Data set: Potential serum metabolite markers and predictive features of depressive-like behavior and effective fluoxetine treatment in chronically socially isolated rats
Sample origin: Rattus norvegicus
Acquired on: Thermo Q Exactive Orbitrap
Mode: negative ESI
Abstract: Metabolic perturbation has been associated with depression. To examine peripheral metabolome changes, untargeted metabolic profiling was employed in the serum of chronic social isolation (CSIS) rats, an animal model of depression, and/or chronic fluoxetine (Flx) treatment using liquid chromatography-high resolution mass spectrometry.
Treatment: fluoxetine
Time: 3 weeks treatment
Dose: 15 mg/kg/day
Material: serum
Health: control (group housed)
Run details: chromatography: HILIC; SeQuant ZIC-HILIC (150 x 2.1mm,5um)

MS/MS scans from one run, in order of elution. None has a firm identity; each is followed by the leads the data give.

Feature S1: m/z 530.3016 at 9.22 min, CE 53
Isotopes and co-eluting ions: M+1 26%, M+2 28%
S, > 40 %: 78.959 255.233 [C16H31O2-] 480.309 [C23H47NO7P- (CH3Cl lost)]. W, ≤ 10 %: 91.977 152.997 168.044 224.070 256.237 257.239 482.314.
-> Probably LPC 16:0, C24H50NO7P, as [M+Cl]-. Confidence 0.83.

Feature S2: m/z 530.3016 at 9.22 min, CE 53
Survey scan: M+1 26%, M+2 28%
S, > 40 %: 78.959 256.237 481.313. M, 10–40 %: 255.233 [C16H31O2-]. W, ≤ 10 %: 59.036 91.977 152.997 168.044 224.071 225.073.
-> Tentatively the lipid LPC 16:0 (C24H50NO7P, [M+Cl]-). Confidence 0.68.

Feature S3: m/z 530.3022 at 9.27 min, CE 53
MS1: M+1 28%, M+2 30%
S, > 40 %: 78.959 256.237 481.314. M, 10–40 %: 255.233 [C16H31O2-]. W, ≤ 10 %: 83.901 91.976 152.996 154.000 168.044 224.070 256.209 364.817 408.880 483.314.
-> Tentatively the lipid LPC 16:0 (C24H50NO7P, [M+Cl]-). Confidence 0.68.

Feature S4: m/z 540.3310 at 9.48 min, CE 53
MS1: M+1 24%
S, > 40 %: 78.959 [O3P-] 255.234 [C16H31O2-]. M, 10–40 %: 425.869 480.310 [C23H47NO7P- (C2H4O2 lost)] 540.329 [C25H51NO9P- (precursor)].
-> Probably LPC 16:0, C24H50NO7P, as [M+HCOO]-. Confidence 0.77.

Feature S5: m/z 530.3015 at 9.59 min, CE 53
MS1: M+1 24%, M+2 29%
S, > 40 %: 78.959 255.234 [C16H31O2-]. M, 10–40 %: 480.311 530.301 [C24H50ClNO7P- (precursor)]. W, ≤ 10 %: 82.933 91.974 129.001 168.044 319.357.
-> Probably LPC 16:0, C24H50NO7P, as [M+Cl]-. Confidence 0.81.

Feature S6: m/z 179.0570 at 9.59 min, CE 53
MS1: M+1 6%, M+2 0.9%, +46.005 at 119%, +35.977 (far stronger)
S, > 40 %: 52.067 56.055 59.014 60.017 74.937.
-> Tentative composition C7H7N4O2-. Much of the strong signal is not assigned to this ion.

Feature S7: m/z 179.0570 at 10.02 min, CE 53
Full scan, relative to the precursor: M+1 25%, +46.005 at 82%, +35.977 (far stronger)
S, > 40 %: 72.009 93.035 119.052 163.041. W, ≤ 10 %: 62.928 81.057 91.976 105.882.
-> No confident match or formula.

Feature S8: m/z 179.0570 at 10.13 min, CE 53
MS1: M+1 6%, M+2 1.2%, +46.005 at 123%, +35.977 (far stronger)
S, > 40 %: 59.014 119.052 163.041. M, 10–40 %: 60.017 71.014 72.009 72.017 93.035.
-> Tentative composition C7H7N4O2-. This scan alone may not settle the call. Much of the strong signal is not assigned to this ion.

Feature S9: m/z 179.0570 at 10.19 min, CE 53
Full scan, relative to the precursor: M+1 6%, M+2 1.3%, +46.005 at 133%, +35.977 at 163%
S, > 40 %: 59.014 [C2H3O2-] 71.014 [C3H3O2-] 78.073 127.952 138.939.
-> C7H7N4O2-; most likely C7H8N4O2 as [M-H]-. No structure assigned. Confidence 0.77.
Ranked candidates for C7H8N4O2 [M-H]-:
Theophylline, Cn1c(=O)c2[nH]cnc2n(C)c1=O: 27%
(pyrazin-2-yliminomethylamino) acetate, CC(=O)ONC=Nc1cnccn1: 4%
(pyrimidin-5-yliminomethylamino) acetate, CC(=O)ONC=Nc1cncnc1: 4%
something else: 65%

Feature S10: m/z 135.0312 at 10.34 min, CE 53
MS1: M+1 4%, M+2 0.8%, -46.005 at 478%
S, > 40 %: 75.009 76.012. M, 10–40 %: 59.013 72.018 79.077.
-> Tentative composition C5H3N4O-. Much of the strong signal is not assigned to this ion.

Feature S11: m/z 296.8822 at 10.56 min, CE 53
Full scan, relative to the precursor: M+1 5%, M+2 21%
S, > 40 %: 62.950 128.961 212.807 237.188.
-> Reads as inorganic or metal-containing ion. Confidence 0.65.

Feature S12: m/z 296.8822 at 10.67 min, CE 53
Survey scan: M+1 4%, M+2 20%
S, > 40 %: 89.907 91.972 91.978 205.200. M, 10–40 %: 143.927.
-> Reads as inorganic or metal-containing ion. Confidence 0.65.

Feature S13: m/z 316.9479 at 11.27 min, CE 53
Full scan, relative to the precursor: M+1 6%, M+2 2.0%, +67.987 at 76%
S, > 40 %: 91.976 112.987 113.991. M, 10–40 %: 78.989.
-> Reads as inorganic or metal-containing ion. Confidence 0.65.

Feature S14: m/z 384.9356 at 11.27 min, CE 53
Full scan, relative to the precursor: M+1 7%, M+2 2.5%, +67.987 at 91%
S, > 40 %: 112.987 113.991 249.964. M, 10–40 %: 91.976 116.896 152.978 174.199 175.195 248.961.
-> Reads as inorganic or metal-containing ion. Confidence 0.80.

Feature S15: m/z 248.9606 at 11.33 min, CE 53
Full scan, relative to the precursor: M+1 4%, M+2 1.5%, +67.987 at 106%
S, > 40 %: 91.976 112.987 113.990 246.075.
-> Reads as inorganic or metal-containing ion. This scan alone may not settle the call. Confidence 0.78.

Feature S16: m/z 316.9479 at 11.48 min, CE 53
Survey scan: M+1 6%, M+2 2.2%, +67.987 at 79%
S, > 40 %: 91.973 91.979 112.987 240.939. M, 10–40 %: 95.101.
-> Reads as inorganic or metal-containing ion. Confidence 0.65.

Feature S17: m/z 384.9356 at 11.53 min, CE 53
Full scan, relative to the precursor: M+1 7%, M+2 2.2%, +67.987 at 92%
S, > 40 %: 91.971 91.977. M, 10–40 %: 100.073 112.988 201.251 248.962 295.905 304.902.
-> Reads as inorganic or metal-containing ion. Confidence 0.65.

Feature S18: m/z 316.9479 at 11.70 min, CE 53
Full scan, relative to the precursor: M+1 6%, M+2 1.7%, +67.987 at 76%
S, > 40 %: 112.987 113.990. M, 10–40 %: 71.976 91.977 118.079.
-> Reads as inorganic or metal-containing ion. Confidence 0.65.

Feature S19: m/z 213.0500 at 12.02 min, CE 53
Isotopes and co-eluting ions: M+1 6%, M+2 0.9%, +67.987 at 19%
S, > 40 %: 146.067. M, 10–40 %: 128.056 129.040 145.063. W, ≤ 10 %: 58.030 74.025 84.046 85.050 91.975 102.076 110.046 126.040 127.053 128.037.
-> No confident match or formula.

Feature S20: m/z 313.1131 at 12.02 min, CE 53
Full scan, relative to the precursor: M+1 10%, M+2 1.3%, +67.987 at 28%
S, > 40 %: 127.053 145.063 146.067. M, 10–40 %: 58.030 [C2H4NO-] 74.025 [C2H4NO2-] 84.046 [C4H6NO-] 109.042 [C5H5N2O-] 110.045 [C2H8NO4-] 128.037 [C5H6NO3-] 128.056 129.041. W, ≤ 10 %: 85.049 125.037 126.040 [C2H8NO5-].
-> Tentative composition C10H18N4NaO6-. This ion alone may not settle the call. Confidence 0.78.

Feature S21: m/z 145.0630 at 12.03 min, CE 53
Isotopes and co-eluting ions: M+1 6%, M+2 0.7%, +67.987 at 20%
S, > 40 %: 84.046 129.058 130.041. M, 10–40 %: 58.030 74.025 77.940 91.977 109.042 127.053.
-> Precursor loses H2O to 127.053, 2 H2O to 109.042.

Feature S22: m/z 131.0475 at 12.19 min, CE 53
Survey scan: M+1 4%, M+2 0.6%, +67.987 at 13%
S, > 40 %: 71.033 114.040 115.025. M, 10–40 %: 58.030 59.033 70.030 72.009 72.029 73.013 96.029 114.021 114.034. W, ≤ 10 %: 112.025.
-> Precursor loses NH3 to 114.021.

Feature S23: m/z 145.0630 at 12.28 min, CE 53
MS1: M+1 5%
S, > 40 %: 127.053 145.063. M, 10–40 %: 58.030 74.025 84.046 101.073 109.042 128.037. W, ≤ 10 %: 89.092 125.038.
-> C5H9N2O3-; most likely C5H10N2O3 as [M-H]-. No structure assigned.

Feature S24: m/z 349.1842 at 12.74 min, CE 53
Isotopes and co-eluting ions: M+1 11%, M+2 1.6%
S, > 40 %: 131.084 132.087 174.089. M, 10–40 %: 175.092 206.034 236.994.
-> Tentative composition C12H25N6O6-. This scan alone may not settle the call. Much of the strong signal is not assigned to this ion.

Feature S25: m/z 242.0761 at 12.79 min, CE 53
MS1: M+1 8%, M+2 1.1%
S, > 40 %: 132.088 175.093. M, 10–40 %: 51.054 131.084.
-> Tentative composition C7H13N3NaO5-. This ion alone may not settle the call.

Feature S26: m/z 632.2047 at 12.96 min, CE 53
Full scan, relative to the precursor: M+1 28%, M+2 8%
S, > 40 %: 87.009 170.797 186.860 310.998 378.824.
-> Tentative composition C23H38NO19-. Much of the strong signal is not assigned to this ion.

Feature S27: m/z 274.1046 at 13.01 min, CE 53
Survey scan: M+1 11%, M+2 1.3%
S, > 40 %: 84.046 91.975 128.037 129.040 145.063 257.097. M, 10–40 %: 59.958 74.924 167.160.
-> Tentative composition C10H16N3O6-. This scan alone may not settle the call.

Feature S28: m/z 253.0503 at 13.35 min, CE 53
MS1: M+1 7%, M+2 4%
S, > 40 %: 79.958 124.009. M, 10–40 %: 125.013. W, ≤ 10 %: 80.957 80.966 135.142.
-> Probably not a sample metabolite as such: calcium adduct ion, CaC9H13N2O4-. Confidence 0.68.

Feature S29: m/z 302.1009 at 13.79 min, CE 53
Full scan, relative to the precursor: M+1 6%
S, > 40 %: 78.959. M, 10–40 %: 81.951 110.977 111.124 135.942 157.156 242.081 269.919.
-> Tentative composition C9H21NO8P-. Much of the strong signal is not assigned to this ion.
